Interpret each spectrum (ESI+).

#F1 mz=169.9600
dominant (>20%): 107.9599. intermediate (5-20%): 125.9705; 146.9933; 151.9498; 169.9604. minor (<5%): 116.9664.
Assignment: Reads as inorganic or metal-containing ion. (p = 0.80). RT 43 s.

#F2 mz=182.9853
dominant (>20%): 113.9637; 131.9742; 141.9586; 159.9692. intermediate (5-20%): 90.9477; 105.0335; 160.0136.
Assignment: Reads as inorganic or metal-containing ion. (p = 0.80). RT 54 s.

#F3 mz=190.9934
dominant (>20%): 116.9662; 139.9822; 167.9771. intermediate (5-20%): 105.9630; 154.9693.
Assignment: Reads as inorganic or metal-containing ion. (p = 0.80). RT 130 s.

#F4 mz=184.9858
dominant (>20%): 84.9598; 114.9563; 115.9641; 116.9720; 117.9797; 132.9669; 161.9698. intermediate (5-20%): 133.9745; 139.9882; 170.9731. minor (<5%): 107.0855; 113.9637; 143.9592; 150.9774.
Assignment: Reads as inorganic or metal-containing ion. (p = 0.80). RT 51 s.

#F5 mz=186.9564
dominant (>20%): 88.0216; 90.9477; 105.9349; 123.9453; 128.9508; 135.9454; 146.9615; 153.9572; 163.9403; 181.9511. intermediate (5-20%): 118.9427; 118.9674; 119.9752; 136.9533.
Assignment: Reads as inorganic or metal-containing ion. (p = 0.80). RT 74 s.

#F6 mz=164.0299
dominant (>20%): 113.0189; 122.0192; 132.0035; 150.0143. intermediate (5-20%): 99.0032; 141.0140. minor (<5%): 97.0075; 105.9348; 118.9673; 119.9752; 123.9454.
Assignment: Losses from the precursor: CH4O to 132.0035, C2H2O to 122.0192. Formula: undetermined. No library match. RT 45 s.

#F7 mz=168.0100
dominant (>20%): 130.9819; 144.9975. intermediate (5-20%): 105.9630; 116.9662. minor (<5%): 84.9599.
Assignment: Reads as inorganic or metal-containing ion. (p = 0.80). RT 51 s.

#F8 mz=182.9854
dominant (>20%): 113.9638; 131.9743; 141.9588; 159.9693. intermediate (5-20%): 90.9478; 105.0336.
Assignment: Reads as inorganic or metal-containing ion. (p = 0.80). RT 95 s.

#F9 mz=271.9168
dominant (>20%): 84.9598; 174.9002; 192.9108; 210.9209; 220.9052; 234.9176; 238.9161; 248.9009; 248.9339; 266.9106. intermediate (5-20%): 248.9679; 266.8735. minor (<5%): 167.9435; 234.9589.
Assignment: Reads as inorganic or metal-containing ion. (p = 0.80). RT 44 s.

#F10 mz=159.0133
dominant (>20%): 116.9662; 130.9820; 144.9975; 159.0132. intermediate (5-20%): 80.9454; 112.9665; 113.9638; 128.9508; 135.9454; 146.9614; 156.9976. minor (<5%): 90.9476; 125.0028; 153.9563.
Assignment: Reads as inorganic or metal-containing ion. (p = 0.80). RT 52 s.

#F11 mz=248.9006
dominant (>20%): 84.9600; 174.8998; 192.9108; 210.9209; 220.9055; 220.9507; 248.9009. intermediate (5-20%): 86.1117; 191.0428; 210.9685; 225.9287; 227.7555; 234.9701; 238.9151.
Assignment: Reads as inorganic or metal-containing ion. (p = 0.80). RT 47 s.

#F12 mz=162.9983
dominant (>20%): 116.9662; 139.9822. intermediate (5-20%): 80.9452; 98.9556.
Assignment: Reads as inorganic or metal-containing ion. (p = 0.80). RT 139 s.

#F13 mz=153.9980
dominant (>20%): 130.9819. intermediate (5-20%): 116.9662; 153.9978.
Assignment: Reads as inorganic or metal-containing ion. (p = 0.80). RT 63 s.

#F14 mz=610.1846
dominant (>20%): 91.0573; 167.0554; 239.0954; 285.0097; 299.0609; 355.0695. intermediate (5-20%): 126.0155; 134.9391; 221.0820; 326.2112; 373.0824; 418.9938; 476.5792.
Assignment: Reads as siloxane background ion. (p = 0.95). RT 42 s.

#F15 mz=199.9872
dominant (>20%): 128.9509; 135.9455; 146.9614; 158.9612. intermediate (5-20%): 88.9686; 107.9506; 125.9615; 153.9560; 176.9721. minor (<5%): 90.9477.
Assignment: Reads as inorganic or metal-containing ion. (p = 0.80). RT 107 s.

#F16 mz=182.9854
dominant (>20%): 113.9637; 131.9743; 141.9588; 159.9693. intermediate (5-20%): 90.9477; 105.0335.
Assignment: Reads as inorganic or metal-containing ion. (p = 0.80). RT 141 s.

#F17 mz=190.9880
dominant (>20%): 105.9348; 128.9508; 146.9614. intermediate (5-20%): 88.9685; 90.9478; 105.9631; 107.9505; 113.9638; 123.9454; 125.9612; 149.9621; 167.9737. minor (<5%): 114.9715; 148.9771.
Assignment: Reads as inorganic or metal-containing ion. (p = 0.80). RT 52 s.

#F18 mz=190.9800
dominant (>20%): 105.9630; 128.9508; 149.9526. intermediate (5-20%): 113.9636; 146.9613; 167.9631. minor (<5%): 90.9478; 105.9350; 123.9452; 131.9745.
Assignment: Reads as inorganic or metal-containing ion. (p = 0.80). RT 46 s.

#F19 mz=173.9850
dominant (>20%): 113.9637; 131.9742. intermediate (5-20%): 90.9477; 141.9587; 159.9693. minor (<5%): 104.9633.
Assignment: Reads as inorganic or metal-containing ion. (p = 0.80). RT 45 s.

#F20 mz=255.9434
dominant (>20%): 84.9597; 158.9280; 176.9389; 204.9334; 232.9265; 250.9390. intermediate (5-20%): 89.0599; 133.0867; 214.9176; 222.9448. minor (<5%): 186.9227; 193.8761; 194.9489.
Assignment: Reads as inorganic or metal-containing ion. (p = 0.80). RT 45 s.

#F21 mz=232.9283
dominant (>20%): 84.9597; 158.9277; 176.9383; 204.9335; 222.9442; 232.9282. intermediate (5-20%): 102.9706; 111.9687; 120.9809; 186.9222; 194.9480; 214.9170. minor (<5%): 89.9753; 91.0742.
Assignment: Reads as inorganic or metal-containing ion. (p = 0.80). RT 47 s.

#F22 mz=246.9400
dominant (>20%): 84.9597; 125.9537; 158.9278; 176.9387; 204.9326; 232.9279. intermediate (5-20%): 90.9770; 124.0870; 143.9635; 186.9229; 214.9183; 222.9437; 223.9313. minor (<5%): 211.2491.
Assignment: Reads as inorganic or metal-containing ion. (p = 0.65). RT 44 s.

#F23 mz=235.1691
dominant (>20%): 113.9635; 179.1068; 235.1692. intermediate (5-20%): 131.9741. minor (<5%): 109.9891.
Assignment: Ion formula probably C15H23O2+. RT 49 s.

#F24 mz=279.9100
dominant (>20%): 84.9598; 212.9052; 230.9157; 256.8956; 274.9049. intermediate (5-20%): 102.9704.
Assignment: Reads as inorganic or metal-containing ion. (p = 0.80). RT 43 s.

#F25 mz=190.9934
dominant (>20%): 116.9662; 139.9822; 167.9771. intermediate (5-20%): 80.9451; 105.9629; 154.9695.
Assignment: Reads as inorganic or metal-containing ion. (p = 0.80). RT 159 s.

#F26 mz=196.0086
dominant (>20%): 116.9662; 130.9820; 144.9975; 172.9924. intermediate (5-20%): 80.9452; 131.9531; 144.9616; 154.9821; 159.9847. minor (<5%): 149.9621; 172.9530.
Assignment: Reads as inorganic or metal-containing ion. (p = 0.80). RT 58 s.

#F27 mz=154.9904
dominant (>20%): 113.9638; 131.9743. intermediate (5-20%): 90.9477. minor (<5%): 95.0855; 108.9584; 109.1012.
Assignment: Likely iron adduct ion: FeC4H7N2O+. (p = 0.92). RT 156 s.

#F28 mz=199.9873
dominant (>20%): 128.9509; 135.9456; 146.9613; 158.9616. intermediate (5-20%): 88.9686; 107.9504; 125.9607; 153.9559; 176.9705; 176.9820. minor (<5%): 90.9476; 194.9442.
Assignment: Reads as inorganic or metal-containing ion. (p = 0.80). RT 81 s.

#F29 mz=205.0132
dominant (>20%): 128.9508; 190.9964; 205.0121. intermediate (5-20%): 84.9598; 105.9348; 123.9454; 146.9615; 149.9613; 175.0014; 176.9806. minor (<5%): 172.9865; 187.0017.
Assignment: Reads as inorganic or metal-containing ion. (p = 0.80). RT 44 s.

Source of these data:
Instrument: Q Exactive
Run type: blank
Project: Coral reef DOM - REACTOME Hawaii 2017
MassIVE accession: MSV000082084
